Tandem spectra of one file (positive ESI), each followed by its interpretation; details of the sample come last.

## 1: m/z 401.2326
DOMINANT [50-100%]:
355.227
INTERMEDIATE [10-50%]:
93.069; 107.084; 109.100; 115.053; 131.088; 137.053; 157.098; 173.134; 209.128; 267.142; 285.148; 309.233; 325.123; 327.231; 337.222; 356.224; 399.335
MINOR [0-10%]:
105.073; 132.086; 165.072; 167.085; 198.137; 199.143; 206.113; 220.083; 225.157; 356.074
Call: Likely formula C24H32O5 ([M+H]+, ion C24H33O5+). (p = 0.78). RT 232 s.
Fragment ions: 355.227: C23H31O3+ (CH2O2 lost); 327.231: C22H31O2+ (C2H2O3 lost); 285.148: C18H21O3+; 167.085: C13H11+; 109.100: C8H13+; 107.084: C8H11+; 93.069: C7H9+
Structure candidates for C24H32O5 [M+H]+, most likely first: CC(C)C1=CC23CCC4C(C)(C(=O)O)CCCC4(C)C2CC1C1C(=O)OC(=O)C13, p=0.35; CC(C)C1CC23CCC4C(C)(C(=O)O)CCCC4(C)C2=CC1C1C(=O)OC(=O)C13, p=0.06; none of these, p=0.59

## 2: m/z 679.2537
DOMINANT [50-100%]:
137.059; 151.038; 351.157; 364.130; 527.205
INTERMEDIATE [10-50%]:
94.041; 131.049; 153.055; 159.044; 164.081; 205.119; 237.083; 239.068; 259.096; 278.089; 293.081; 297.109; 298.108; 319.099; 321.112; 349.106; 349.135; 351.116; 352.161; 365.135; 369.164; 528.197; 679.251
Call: Best ion formula, uncertain: C40H39O10+. (p = 0.53). RT 247 s.
Fragment ions: 679.251: C40H39O10+ (precursor); 528.197: C28H32O10+•; 527.205: C32H31O7+; 369.164: C29H21+; 364.130: C22H20O5+•; 351.157: C22H23O4+; 351.116: C28H15+; 349.106: C21H17O5+; 321.112: C20H17O4+; 293.081: C18H13O4+; 259.096: C15H15O4+; 239.068: C15H11O3+; 159.044: C10H7O2+; 153.055: C8H9O3+; 151.038: C8H7O3+; 137.059: C8H9O2+; 131.049: C9H7O+; 94.041: C6H6O+•

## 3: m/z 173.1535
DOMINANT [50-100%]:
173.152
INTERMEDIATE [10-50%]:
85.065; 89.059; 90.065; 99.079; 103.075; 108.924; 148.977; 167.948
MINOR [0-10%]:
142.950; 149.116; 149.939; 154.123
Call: Likely formula C10H20O2 ([M+H]+, ion C10H21O2+). RT 259 s.
